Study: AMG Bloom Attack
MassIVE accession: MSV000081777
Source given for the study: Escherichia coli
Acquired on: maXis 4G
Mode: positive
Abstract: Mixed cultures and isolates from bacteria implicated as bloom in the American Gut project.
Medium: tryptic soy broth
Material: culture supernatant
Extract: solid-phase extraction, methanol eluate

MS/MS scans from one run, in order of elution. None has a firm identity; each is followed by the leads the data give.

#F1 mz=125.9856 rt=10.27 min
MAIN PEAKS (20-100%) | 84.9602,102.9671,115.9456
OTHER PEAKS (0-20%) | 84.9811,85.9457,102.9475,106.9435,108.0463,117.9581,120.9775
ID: Likely inorganic or metal-containing ion.

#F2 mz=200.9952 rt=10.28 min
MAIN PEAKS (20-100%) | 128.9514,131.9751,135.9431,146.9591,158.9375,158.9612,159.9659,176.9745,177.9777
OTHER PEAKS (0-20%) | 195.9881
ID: Likely inorganic or metal-containing ion.

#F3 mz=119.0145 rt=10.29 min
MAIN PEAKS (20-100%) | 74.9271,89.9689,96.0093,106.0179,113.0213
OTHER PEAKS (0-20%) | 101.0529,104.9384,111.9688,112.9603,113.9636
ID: Likely inorganic or metal-containing ion. A better scan would help confirm this.
